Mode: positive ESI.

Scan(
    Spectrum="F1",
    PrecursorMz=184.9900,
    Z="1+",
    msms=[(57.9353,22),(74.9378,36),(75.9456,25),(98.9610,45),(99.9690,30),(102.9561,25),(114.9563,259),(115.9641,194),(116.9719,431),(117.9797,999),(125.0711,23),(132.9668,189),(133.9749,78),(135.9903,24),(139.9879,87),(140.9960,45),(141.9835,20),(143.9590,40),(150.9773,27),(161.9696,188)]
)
Likely inorganic or metal-containing ion. tR 5.9 min.

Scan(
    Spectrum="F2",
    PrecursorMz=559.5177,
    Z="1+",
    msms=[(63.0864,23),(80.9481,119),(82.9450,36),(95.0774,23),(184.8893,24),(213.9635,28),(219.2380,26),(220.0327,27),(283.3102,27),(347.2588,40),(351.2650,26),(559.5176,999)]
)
Ion formula probably C36H67N2O2+. A better scan would help confirm this. tR 5.8 min.

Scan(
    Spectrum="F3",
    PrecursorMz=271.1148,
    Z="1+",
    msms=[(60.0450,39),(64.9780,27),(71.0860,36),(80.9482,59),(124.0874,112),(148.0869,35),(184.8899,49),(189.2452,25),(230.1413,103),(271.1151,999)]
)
Likely inorganic or metal-containing ion. A better scan would help confirm this. tR 5.9 min.

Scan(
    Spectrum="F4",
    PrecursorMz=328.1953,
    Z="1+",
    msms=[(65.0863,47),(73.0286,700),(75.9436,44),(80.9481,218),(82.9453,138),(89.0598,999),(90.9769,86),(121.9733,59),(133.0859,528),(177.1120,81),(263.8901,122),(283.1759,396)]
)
Assigned ions: 89.0598 C4H9O2+, 73.0286 C3H5O2+. [M+NH4]+ of C13H26O8, probably O=COCCOCCOCCOCCOCCOCCO. Likely class: Carboxylic acids and derivatives. tR 5.9 min.
Possible structures for C13H26O8 [M+NH4]+ (probability): O=COCCOCCOCCOCCOCCOCCO (74%) | none of these (26%)

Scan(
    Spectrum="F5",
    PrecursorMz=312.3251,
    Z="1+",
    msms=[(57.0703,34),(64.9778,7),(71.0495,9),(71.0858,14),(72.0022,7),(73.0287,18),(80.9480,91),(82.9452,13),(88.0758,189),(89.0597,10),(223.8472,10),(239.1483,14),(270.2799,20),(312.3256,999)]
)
C20H42NO+; most likely C20H41NO as [M+H]+. No structure assigned. A better scan would help confirm this. tR 5.9 min.
Possible structures for C20H41NO [M+H]+ (probability): N-propylheptadecanamide, CCCCCCCCCCCCCCCCC(=O)NCCC (16%) | N-octyldodecanamide, CCCCCCCCCCCC(=O)NCCCCCCCC (7%) | none of these (77%)

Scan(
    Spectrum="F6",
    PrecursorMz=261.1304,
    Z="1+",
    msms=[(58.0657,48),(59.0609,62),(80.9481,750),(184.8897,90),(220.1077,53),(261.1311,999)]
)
Composition C10H22NaO6+; not identified further. Another ion of the same compound would help confirm this. tR 5.9 min.

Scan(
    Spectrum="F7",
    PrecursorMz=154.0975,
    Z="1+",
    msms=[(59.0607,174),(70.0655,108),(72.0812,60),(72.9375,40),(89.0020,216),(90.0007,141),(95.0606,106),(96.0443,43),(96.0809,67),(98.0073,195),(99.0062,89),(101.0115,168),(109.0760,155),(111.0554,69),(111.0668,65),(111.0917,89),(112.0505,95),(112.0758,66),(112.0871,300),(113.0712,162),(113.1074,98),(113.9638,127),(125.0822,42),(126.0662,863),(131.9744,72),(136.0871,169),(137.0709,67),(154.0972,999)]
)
C7H12N3O+; most likely C7H11N3O as [M+H]+. No structure assigned. tR 5.9 min.
Possible structures for C7H11N3O [M+H]+ (probability): N-Acetylhistamine, CC(=O)NCCc1c[nH]cn1 (22%) | none of these (78%)

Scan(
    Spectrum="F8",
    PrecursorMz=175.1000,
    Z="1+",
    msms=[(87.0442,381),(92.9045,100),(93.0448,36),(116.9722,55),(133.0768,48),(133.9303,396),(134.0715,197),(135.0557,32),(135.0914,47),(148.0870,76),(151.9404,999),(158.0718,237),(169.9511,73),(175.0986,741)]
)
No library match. No formula scored well. By mass alone: 134.0715 C7H8N3+. tR 5.9 min.

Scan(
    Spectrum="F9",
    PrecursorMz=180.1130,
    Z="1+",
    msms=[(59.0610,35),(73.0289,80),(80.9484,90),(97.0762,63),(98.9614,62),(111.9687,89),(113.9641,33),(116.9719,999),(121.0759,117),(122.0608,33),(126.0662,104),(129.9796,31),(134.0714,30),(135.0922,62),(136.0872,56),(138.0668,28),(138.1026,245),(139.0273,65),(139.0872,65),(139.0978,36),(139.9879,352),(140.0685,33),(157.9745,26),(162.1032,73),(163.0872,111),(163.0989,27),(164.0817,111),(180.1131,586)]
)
Ion formula probably C9H14N3O+. A better scan would help confirm this. Much of the strong signal is not assigned to this ion. tR 5.9 min.

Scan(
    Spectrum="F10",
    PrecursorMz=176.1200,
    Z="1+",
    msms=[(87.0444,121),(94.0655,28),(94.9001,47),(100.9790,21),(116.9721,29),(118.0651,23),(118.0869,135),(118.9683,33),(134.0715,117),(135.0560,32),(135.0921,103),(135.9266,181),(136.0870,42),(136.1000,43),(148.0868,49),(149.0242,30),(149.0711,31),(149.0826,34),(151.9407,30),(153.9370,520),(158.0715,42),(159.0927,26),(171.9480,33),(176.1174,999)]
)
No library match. No formula scored well. By mass alone: 148.0868 C8H10N3+, 136.0870 C7H10N3+, 135.0921 C8H11N2+, 134.0715 C7H8N3+, 94.0655 C6H8N+. tR 5.9 min.

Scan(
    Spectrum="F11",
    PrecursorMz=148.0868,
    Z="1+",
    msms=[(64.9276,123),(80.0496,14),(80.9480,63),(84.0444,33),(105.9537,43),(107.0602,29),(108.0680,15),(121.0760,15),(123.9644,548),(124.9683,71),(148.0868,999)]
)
Ion formula probably C8H10N3+. tR 5.9 min.

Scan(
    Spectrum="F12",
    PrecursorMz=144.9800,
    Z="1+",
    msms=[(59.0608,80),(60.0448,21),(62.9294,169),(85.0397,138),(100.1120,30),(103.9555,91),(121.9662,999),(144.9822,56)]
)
Likely inorganic or metal-containing ion. A better scan would help confirm this. tR 5.9 min.

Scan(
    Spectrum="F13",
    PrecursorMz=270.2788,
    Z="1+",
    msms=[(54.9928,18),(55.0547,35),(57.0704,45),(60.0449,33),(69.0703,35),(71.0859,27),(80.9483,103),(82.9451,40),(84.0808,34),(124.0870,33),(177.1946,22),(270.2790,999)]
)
Ion formula probably C17H36NO+. tR 5.9 min.

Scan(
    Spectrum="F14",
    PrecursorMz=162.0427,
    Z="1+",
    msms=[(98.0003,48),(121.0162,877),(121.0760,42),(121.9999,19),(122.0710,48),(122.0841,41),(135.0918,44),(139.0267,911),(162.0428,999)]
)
Likely calcium adduct ion: CaC2H10N4O2+. tR 5.8 min.

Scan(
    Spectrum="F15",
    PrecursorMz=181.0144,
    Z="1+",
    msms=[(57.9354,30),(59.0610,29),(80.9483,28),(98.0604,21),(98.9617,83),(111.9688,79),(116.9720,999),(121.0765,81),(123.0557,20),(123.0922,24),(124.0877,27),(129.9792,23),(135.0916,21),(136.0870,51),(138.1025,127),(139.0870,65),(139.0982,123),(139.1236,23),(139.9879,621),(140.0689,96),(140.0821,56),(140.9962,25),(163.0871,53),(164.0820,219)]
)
Likely nickel adduct ion: NiC6H9N3+. tR 5.9 min.

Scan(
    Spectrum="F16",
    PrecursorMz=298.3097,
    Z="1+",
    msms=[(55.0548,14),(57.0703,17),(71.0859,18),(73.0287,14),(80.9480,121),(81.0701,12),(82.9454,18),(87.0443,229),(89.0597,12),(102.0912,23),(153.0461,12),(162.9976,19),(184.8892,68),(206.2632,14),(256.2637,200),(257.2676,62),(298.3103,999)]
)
Ion formula probably C19H40NO+. A better scan would help confirm this. tR 5.9 min.

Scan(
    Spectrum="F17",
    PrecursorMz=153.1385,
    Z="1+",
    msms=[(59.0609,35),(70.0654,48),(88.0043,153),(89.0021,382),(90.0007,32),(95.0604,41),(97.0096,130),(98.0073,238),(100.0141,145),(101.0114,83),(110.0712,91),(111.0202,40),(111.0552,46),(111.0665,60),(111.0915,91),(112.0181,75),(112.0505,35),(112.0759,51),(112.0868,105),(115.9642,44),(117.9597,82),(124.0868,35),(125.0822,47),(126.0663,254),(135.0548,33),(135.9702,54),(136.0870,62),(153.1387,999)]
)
Ion formula probably C9H17N2+. A better scan would help confirm this. tR 5.9 min.

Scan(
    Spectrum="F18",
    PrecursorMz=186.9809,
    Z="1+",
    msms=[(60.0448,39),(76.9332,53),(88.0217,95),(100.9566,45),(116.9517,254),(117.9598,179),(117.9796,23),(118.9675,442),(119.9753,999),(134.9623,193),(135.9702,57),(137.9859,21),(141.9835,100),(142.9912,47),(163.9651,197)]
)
Likely inorganic or metal-containing ion. tR 5.8 min.

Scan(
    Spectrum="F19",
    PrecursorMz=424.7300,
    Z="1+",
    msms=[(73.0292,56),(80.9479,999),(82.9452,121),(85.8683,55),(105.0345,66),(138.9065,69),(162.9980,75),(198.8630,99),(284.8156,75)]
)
Likely inorganic or metal-containing ion. tR 5.9 min.

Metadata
Source given for the study: environmental samples
Mass spectrometer: Q Exactive
Preparation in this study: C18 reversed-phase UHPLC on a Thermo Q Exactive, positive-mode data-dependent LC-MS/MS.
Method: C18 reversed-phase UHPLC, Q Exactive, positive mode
Data set: EMP 500 Metabolomics
